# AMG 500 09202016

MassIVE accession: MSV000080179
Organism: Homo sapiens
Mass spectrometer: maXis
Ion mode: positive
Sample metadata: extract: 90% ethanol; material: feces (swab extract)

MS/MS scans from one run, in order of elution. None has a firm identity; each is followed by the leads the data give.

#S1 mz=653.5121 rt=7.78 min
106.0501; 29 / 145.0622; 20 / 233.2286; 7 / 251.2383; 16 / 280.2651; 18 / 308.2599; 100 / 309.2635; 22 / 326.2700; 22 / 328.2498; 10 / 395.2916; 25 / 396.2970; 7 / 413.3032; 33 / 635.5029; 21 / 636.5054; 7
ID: Tentatively CCCCCC=CCCCCCCCC(=O)OC(CCCCCCCC)CCCCCCCC(=O)NCC(=O)NC(CO)C(=O)O or a related isomer (C37H68N2O7, [M+H]+). Likely class: Carboxylic acids and derivatives.
Peaks:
m/z 106.0501 C3H8NO3+
m/z 145.0622 C5H9N2O3+
m/z 233.2286 C17H29+
m/z 251.2383 C17H31O+
m/z 280.2651 C18H34NO+
m/z 308.2599 C19H34NO2+
m/z 326.2700 C19H36NO3+
m/z 328.2498 C18H34NO4+
m/z 395.2916 C22H39N2O4+
m/z 413.3032 C22H41N2O5+
m/z 635.5029 C37H67N2O6+ (loss of H2O)
Ranked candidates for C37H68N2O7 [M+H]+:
30% CC(C)CCCCCCCC=CCCC(=O)OC(CCCCCCCCCCCC(C)C)CC(=O)NCC(=O)NC(CO)C(=O)O
8% CCCCCC=CCCCCCCCC(=O)OC(CCCCCCCC)CCCCCCCC(=O)NCC(=O)NC(CO)C(=O)O
62% other

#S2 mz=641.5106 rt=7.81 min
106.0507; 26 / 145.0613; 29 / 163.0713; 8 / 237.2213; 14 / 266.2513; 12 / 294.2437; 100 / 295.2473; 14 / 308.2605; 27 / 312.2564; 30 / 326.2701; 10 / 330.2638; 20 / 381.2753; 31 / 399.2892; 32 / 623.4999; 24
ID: Ion C36H69N2O7+, likely [M+H]+ of C36H68N2O7; structure open.
Peaks:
m/z 106.0507 C3H8NO3+
m/z 145.0613 C5H9N2O3+
m/z 163.0713 C5H11N2O4+
m/z 237.2213 C16H29O+
m/z 294.2437 C18H32NO2+
m/z 308.2605 C19H34NO2+
m/z 326.2701 C19H36NO3+
m/z 330.2638 C18H36NO4+
m/z 381.2753 C21H37N2O4+
m/z 399.2892 C21H39N2O5+
m/z 623.4999 C36H67N2O6+ (loss of H2O)
Ranked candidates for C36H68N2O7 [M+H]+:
14% Topostin D (D640), CCCCCCCCCCCCCC(CC(=O)NCC(=O)NC(CO)C(=O)O)OC(=O)CCCCCCCCCCCC(C)C
14% CC(C)CCCCCCCCCCCC(=O)OC(CCCCCCCCCCC(C)C)CC(=O)NCC(=O)NC(CO)C(=O)O
4% NAGlySer 15:0/16:0, CCCCCCCCCCCCCCC(=O)OC(CCCCCCCC)CCCCCCC(=O)NCC(=O)NC(CO)C(=O)O
68% other

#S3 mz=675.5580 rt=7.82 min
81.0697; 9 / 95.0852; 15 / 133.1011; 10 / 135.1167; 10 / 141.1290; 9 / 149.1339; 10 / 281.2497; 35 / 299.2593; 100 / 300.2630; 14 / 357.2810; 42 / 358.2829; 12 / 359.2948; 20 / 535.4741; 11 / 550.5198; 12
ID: Tentative composition C42H75O6+. A better scan would help confirm this.
Peaks:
m/z 81.0697 C6H9+
m/z 95.0852 C7H11+
m/z 133.1011 C10H13+
m/z 135.1167 C10H15+
m/z 149.1339 C11H17+
m/z 281.2497 C18H33O2+
m/z 299.2593 C18H35O3+
m/z 357.2810 C24H37O2+
m/z 359.2948 C24H39O2+
m/z 535.4741 C34H63O4+ (loss of C8H12O2)

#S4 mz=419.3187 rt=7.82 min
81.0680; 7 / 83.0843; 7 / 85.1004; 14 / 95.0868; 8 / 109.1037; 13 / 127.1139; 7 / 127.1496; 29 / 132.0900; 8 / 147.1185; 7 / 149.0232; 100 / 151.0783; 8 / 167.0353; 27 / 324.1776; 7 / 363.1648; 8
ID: Ion C26H43O4+, likely [M+H]+ of C26H42O4; structure open. A better scan would help confirm this.
Peaks:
m/z 95.0868 C7H11+
m/z 149.0232 C8H5O3+
m/z 167.0353 C8H7O4+
Ranked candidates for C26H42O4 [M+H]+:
23% Diisononyl phthalate, CC(C)CCCCCCOC(=O)c1ccccc1C(=O)OCCCCCCC(C)C
4% bis(3,4,4-trimethylhexyl) benzene-1,2-dicarboxylate, CCC(C)(C)C(C)CCOC(=O)c1ccccc1C(=O)OCCC(C)C(C)(C)CC
4% Octyl decyl phthalate, CCCCCCCCCCOC(=O)c1ccccc1C(=O)OCCCCCCCC
69% other

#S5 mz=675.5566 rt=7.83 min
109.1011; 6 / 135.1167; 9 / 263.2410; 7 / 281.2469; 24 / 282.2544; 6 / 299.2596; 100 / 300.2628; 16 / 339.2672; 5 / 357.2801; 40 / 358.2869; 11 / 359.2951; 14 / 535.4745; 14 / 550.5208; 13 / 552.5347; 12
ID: Tentative composition C42H75O6+. A better scan would help confirm this.
Peaks:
m/z 109.1011 C8H13+
m/z 135.1167 C10H15+
m/z 281.2469 C18H33O2+
m/z 299.2596 C18H35O3+
m/z 339.2672 C24H35O+
m/z 357.2801 C24H37O2+
m/z 358.2869 C24H38O2+•
m/z 359.2951 C24H39O2+
m/z 535.4745 C34H63O4+ (loss of C8H12O2)

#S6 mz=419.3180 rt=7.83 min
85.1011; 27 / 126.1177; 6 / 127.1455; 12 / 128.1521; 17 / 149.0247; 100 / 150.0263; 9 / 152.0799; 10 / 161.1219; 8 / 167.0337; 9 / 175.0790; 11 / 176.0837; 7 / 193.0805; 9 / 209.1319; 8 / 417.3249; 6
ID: Ion C26H43O4+, likely [M+H]+ of C26H42O4; structure open.
Peaks:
m/z 85.1011 C6H13+
m/z 149.0247 C8H5O3+
m/z 167.0337 C8H7O4+
m/z 209.1319 C16H17+
Ranked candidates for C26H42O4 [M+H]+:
25% Diisononyl phthalate, CC(C)CCCCCCOC(=O)c1ccccc1C(=O)OCCCCCCC(C)C
5% bis(3,4,4-trimethylhexyl) benzene-1,2-dicarboxylate, CCC(C)(C)C(C)CCOC(=O)c1ccccc1C(=O)OCCC(C)C(C)(C)CC
5% Octyl decyl phthalate, CCCCCCCCCCOC(=O)c1ccccc1C(=O)OCCCCCCCC
65% other

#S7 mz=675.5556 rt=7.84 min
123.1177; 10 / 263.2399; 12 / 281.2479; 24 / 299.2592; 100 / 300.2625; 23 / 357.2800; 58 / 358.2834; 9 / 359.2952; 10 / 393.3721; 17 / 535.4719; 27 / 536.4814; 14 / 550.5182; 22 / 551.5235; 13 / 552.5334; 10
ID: Tentative composition C42H75O6+. A better scan would help confirm this.
Peaks:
m/z 123.1177 C9H15+
m/z 281.2479 C18H33O2+
m/z 299.2592 C18H35O3+
m/z 357.2800 C24H37O2+
m/z 359.2952 C24H39O2+
m/z 393.3721 C26H49O2+
m/z 535.4719 C34H63O4+ (loss of C8H12O2)
m/z 551.5235 C39H67O+ (loss of C3H8O5)

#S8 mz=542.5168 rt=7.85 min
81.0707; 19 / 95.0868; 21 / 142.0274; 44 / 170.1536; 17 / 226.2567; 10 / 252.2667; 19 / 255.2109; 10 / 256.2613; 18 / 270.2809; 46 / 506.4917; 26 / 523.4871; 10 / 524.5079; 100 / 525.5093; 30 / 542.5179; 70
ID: Ion C33H68NO4+, likely [M+H]+ of C33H67NO4; structure open.
Peaks:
m/z 81.0707 C6H9+
m/z 95.0868 C7H11+
m/z 170.1536 C10H20NO+
m/z 255.2109 C19H27+
m/z 270.2809 C17H36NO+
m/z 506.4917 C33H64NO2+ (loss of 2 H2O)
m/z 524.5079 C33H66NO3+ (loss of H2O)
m/z 542.5179 C33H68NO4+ precursor

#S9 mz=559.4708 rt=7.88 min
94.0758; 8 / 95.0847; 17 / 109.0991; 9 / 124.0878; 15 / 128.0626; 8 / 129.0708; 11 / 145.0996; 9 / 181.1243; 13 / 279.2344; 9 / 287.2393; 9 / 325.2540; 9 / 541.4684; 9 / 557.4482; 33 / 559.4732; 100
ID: Tentative composition C36H63O4+. A better scan would help confirm this.

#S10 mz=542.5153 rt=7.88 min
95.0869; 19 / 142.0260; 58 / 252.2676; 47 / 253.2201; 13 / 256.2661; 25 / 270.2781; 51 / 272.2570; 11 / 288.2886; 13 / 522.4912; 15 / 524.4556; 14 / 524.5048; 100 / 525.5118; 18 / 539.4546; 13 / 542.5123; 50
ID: Ion formula C33H68NO4+; adduct and structure open. A better scan would help confirm this.

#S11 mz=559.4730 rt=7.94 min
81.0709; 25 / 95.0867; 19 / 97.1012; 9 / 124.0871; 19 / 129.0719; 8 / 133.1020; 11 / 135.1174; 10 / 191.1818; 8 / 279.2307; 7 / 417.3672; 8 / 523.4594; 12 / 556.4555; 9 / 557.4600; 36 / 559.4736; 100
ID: Tentative composition C36H63O4+.

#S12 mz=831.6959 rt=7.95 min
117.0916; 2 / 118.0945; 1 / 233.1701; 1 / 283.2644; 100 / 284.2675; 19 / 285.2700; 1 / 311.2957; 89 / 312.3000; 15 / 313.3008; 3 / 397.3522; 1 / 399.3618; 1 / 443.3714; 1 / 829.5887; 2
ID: Tentative composition C48H95O10+. Another ion of the same compound would help confirm this.
Peaks:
m/z 283.2644 C18H35O2+
m/z 311.2957 C20H39O2+

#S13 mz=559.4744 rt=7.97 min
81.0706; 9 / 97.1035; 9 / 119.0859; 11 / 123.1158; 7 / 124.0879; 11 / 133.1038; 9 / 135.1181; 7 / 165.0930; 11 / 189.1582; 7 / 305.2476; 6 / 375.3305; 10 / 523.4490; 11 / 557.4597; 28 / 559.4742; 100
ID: Tentative composition C36H63O4+.

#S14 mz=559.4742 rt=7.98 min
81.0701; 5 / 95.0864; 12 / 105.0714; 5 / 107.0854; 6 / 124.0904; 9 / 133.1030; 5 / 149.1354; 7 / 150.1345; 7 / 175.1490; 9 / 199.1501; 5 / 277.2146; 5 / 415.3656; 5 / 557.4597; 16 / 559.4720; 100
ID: Tentative composition C36H63O4+. A better scan would help confirm this.

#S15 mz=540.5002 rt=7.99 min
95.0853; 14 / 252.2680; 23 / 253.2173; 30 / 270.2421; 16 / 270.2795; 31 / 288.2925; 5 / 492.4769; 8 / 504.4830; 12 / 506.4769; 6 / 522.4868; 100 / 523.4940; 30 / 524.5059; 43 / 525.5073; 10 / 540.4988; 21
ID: Ion formula C33H66NO4+; adduct and structure open. A better scan would help confirm this.
Peaks:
m/z 95.0853 C7H11+
m/z 252.2680 C17H34N+
m/z 253.2173 C16H29O2+
m/z 270.2421 C16H32NO2+
m/z 270.2795 C17H36NO+
m/z 288.2925 C17H38NO2+
m/z 492.4769 C32H62NO2+ (loss of CH4O2)
m/z 522.4868 C33H64NO3+ (loss of H2O)
m/z 540.4988 C33H66NO4+ precursor
